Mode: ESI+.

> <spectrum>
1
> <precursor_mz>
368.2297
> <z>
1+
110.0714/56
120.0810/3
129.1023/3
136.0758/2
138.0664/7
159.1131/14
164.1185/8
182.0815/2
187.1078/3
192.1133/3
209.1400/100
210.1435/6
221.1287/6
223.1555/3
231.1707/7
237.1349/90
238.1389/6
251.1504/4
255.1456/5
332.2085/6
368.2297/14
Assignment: Likely formula C17H29N5O4 ([M+H]+, ion C17H30N5O4+). RT 64 s.
Fragment ions: 368.2297 precursor; 332.2085 C17H26N5O2+ (loss of 2 H2O); 255.1456 C11H19N4O3+ (loss of C6H11NO); 251.1504 C12H19N4O2+ (loss of C5H11NO2); 237.1349 C11H17N4O2+ (loss of C6H13NO2); 231.1707 C11H23N2O3+ (loss of C6H7N3O); 221.1287 C12H17N2O2+ (loss of C5H13N3O2); 209.1400 C10H17N4O+ (loss of C7H13NO3); 164.1185 C9H14N3+; 159.1131 C7H15N2O2+; 138.0664 C6H8N3O+; 110.0714 C5H8N3+
Possible structures for C17H29N5O4 [M+H]+ (probability): 0.17 CCC(C)C(NC(=O)C(NC(=O)C(N)Cc1cnc[nH]1)C(C)C)C(=O)O; 0.06 CC(C)CC(NC(=O)C(NC(=O)C(N)Cc1cnc[nH]1)C(C)C)C(=O)O; 0.77 not listed

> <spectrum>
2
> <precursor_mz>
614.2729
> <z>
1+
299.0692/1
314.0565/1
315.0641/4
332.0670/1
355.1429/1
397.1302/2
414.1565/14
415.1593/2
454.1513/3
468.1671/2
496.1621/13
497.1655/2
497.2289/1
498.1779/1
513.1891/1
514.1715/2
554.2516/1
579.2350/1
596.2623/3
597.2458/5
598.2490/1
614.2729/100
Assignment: Precursor loses NH3 to 597.2458, H2O to 596.2623. RT 60 s.

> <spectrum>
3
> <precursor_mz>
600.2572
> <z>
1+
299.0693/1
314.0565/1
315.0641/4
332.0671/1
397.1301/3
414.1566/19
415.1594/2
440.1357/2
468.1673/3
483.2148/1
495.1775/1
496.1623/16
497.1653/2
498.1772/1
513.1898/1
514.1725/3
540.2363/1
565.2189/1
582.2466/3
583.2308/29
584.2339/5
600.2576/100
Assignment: Precursor loses NH3 to 583.2308, H2O to 582.2466. RT 56 s.

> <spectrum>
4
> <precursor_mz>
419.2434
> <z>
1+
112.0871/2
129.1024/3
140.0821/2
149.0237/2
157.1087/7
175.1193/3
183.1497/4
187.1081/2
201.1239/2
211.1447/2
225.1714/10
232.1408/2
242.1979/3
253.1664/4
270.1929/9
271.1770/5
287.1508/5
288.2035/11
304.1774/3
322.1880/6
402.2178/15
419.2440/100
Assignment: Tentatively Arg-Ile-Met, CCC(C)C(NC(=O)C(N)CCCN=C(N)N)C(=O)NC(CCSC)C(=O)O or a related isomer (C17H34N6O4S, [M+H]+). Likely class: Polypeptides. RT 63 s.
Fragment ions: 419.2440 precursor; 402.2178 C17H32N5O4S+ (loss of NH3); 322.1880 C15H24N5O3+ (loss of C2H11NOS); 304.1774 C15H22N5O2+ (loss of C2H13NO2S); 288.2035 C12H26N5O3+ (loss of C5H9NOS); 287.1508 C7H23N6O4S+ (loss of C10H12); 271.1770 C12H23N4O3+ (loss of C5H12N2OS); 270.1929 C12H24N5O2+ (loss of C5H11NO2S); 253.1664 C12H21N4O2+ (loss of C5H14N2O2S); 242.1979 C11H24N5O+ (loss of C6H11NO3S); 232.1408 C8H18N5O3+ (loss of C9H17NOS); 225.1714 C11H21N4O+ (loss of C6H14N2O3S); 211.1447 C11H19N2O2+; 201.1239 C9H17N2O3+; 187.1081 C8H15N2O3+; 183.1497 C10H19N2O+; 175.1193 C6H15N4O2+; 157.1087 C6H13N4O+; 140.0821 C6H10N3O+; 129.1024 C6H13N2O+; 112.0871 C5H10N3+

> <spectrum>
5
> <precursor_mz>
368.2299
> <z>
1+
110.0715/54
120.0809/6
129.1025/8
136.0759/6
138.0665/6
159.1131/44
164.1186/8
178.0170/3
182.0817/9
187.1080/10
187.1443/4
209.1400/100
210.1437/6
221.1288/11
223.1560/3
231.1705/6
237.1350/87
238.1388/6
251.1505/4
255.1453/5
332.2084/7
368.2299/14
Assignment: Likely formula C17H29N5O4 ([M+H]+, ion C17H30N5O4+). RT 70 s.
Fragment ions: 368.2299 precursor; 332.2084 C17H26N5O2+ (loss of 2 H2O); 255.1453 C11H19N4O3+ (loss of C6H11NO); 237.1350 C11H17N4O2+ (loss of C6H13NO2); 231.1705 C11H23N2O3+ (loss of C6H7N3O); 221.1288 C12H17N2O2+ (loss of C5H13N3O2); 209.1400 C10H17N4O+ (loss of C7H13NO3); 187.1080 C8H15N2O3+ (loss of C9H15N3O); 182.0817 C9H12NO3+ (loss of C8H18N4O); 164.1186 C9H14N3+; 159.1131 C7H15N2O2+; 138.0665 C6H8N3O+; 136.0759 C8H10NO+; 129.1025 C6H13N2O+; 120.0809 C8H10N+; 110.0715 C5H8N3+
Possible structures for C17H29N5O4 [M+H]+ (probability): 0.17 CCC(C)C(NC(=O)C(NC(=O)C(N)Cc1cnc[nH]1)C(C)C)C(=O)O; 0.06 CC(C)CC(NC(=O)C(NC(=O)C(N)Cc1cnc[nH]1)C(C)C)C(=O)O; 0.77 not listed

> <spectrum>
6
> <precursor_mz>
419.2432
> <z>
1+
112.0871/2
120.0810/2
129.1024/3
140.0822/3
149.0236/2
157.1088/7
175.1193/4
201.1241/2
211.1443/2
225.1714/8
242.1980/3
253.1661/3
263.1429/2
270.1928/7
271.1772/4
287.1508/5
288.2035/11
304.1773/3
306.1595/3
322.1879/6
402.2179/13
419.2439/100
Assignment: Tentatively Arg-Ile-Met, CCC(C)C(NC(=O)C(N)CCCN=C(N)N)C(=O)NC(CCSC)C(=O)O or a related isomer (C17H34N6O4S, [M+H]+). RT 68 s.
Fragment ions: 419.2439 precursor; 402.2179 C17H32N5O4S+ (loss of NH3); 322.1879 C15H24N5O3+ (loss of C2H11NOS); 306.1595 C11H24N5O3S+ (loss of C6H11NO); 304.1773 C15H22N5O2+ (loss of C2H13NO2S); 288.2035 C12H26N5O3+ (loss of C5H9NOS); 287.1508 C7H23N6O4S+ (loss of C10H12); 271.1772 C12H23N4O3+ (loss of C5H12N2OS); 270.1928 C12H24N5O2+ (loss of C5H11NO2S); 263.1429 C11H23N2O3S+ (loss of C6H12N4O); 253.1661 C12H21N4O2+ (loss of C5H14N2O2S); 242.1980 C11H24N5O+ (loss of C6H11NO3S); 225.1714 C11H21N4O+ (loss of C6H14N2O3S); 211.1443 C11H19N2O2+; 201.1241 C9H17N2O3+; 175.1193 C6H15N4O2+; 157.1088 C6H13N4O+; 140.0822 C6H10N3O+; 129.1024 C6H13N2O+; 120.0810 C8H10N+; 112.0871 C5H10N3+

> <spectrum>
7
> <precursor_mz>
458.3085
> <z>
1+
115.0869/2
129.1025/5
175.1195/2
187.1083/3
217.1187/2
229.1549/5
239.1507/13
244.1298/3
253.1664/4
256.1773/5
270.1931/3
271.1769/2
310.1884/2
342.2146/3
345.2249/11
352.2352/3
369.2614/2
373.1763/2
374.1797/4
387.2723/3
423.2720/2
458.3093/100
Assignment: Best ion formula, uncertain: C20H40N7O5+. RT 61 s.
Fragment ions: 458.3093 precursor; 423.2720 C20H35N6O4+ (loss of H2O + NH3); 387.2723 C17H35N6O4+ (loss of C3H5NO); 369.2614 C17H33N6O3+ (loss of C3H7NO2); 352.2352 C17H30N5O3+ (loss of C3H10N2O2); 345.2249 C14H29N6O4+ (loss of C6H11NO); 342.2146 C15H28N5O4+ (loss of C5H12N2O); 310.1884 C14H24N5O3+ (loss of C6H16N2O2); 271.1769 C12H23N4O3+ (loss of C8H17N3O2); 270.1931 C12H24N5O2+ (loss of C8H16N2O3); 256.1773 C11H22N5O2+; 253.1664 C12H21N4O2+; 239.1507 C11H19N4O2+; 229.1549 C11H21N2O3+; 217.1187 C9H17N2O4+; 187.1083 C8H15N2O3+; 175.1195 C6H15N4O2+; 129.1025 C6H13N2O+; 115.0869 C5H11N2O+

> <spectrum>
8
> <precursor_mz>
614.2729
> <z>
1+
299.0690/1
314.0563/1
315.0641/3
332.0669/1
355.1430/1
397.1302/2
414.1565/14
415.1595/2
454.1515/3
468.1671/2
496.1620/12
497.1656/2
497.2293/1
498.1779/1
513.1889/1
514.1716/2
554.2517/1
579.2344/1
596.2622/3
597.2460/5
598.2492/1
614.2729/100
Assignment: Precursor loses NH3 to 597.2460, H2O to 596.2622. RT 71 s.

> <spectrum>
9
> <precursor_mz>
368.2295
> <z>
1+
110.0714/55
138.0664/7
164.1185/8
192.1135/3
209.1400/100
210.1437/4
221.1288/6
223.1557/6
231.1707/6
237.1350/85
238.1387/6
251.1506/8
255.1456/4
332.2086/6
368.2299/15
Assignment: Likely formula C17H29N5O4 ([M+H]+, ion C17H30N5O4+). RT 59 s.
Fragment ions: 368.2299 precursor; 332.2086 C17H26N5O2+ (loss of 2 H2O); 251.1506 C12H19N4O2+ (loss of C5H11NO2); 237.1350 C11H17N4O2+ (loss of C6H13NO2); 231.1707 C11H23N2O3+ (loss of C6H7N3O); 223.1557 C11H19N4O+ (loss of C6H11NO3); 221.1288 C12H17N2O2+ (loss of C5H13N3O2); 209.1400 C10H17N4O+ (loss of C7H13NO3); 164.1185 C9H14N3+; 138.0664 C6H8N3O+; 110.0714 C5H8N3+
Possible structures for C17H29N5O4 [M+H]+ (probability): 0.17 CCC(C)C(NC(=O)C(NC(=O)C(N)Cc1cnc[nH]1)C(C)C)C(=O)O; 0.06 CC(C)CC(NC(=O)C(NC(=O)C(N)Cc1cnc[nH]1)C(C)C)C(=O)O; 0.77 not listed

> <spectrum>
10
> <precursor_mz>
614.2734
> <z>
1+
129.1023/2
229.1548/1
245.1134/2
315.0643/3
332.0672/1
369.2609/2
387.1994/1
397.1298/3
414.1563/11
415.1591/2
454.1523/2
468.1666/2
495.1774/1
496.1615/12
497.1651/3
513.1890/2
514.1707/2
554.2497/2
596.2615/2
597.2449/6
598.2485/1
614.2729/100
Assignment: Precursor loses H2O to 596.2615. Low-mass fragments fit 129.1023 C6H13N2O+. Tentative formulas, best first: C31H40N3O10+ (87% of fragment height). RT 50 s.

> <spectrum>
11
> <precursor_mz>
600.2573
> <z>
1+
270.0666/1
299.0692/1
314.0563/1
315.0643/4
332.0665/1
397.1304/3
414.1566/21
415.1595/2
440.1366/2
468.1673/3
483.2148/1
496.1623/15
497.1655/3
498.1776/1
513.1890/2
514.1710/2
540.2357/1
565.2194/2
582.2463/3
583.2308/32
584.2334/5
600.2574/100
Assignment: Precursor loses NH3 to 583.2308, H2O to 582.2463. RT 66 s.

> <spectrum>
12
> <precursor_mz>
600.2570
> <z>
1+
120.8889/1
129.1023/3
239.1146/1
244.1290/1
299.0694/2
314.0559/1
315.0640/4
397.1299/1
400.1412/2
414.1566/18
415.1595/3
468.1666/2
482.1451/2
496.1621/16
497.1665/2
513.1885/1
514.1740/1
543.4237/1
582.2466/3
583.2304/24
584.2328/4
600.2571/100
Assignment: Precursor loses NH3 to 583.2304, H2O to 582.2466. Low-mass fragments fit 129.1023 C6H13N2O+. Tentative formulas, best first: C31H34N7O6+ (88% of fragment height); C30H38N3O10+ (81% of fragment height); C30H37F2N5O4P+ (92% of fragment height). RT 51 s.

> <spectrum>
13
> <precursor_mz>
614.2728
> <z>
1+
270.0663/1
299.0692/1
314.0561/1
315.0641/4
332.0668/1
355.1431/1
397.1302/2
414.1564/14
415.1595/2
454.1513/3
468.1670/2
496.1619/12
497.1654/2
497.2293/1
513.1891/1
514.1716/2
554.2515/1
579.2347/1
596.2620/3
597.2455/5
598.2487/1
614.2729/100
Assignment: Precursor loses NH3 to 597.2455, H2O to 596.2620. RT 65 s.

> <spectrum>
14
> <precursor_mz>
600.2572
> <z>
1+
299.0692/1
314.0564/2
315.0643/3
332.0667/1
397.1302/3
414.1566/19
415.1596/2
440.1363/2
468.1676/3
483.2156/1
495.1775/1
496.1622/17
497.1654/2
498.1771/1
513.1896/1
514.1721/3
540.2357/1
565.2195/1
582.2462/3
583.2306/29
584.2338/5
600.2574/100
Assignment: Precursor loses NH3 to 583.2306, H2O to 582.2462. RT 61 s.

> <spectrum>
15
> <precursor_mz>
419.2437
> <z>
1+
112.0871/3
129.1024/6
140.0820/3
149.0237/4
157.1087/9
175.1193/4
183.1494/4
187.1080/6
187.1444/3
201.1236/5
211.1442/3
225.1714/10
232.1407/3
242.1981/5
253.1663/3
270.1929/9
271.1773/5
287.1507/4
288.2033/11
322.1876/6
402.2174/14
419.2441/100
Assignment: Tentatively Arg-Ile-Met, CCC(C)C(NC(=O)C(N)CCCN=C(N)N)C(=O)NC(CCSC)C(=O)O or a related isomer (C17H34N6O4S, [M+H]+). Likely class: Polypeptides. RT 58 s.
Fragment ions: 419.2441 precursor; 402.2174 C17H32N5O4S+ (loss of NH3); 322.1876 C15H24N5O3+ (loss of C2H11NOS); 288.2033 C12H26N5O3+ (loss of C5H9NOS); 287.1507 C7H23N6O4S+ (loss of C10H12); 271.1773 C12H23N4O3+ (loss of C5H12N2OS); 270.1929 C12H24N5O2+ (loss of C5H11NO2S); 253.1663 C12H21N4O2+ (loss of C5H14N2O2S); 242.1981 C11H24N5O+ (loss of C6H11NO3S); 232.1407 C8H18N5O3+ (loss of C9H17NOS); 225.1714 C11H21N4O+ (loss of C6H14N2O3S); 211.1442 C11H19N2O2+; 201.1236 C9H17N2O3+; 187.1444 C9H19N2O2+; 187.1080 C8H15N2O3+; 183.1494 C10H19N2O+; 175.1193 C6H15N4O2+; 157.1087 C6H13N4O+; 140.0820 C6H10N3O+; 129.1024 C6H13N2O+; 112.0871 C5H10N3+

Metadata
Organism or sample type: Streptomyces sp.
Mass spectrometer: Q Exactive
Preparation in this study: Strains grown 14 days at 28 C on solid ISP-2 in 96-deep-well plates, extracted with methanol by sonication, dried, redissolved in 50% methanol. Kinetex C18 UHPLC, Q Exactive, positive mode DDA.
Sample metadata: extract: methanol; time: 14 days; method: C18 reversed phase, positive mode DDA, Q Exactive; medium: ISP-2 agar; material: culture extract
Title: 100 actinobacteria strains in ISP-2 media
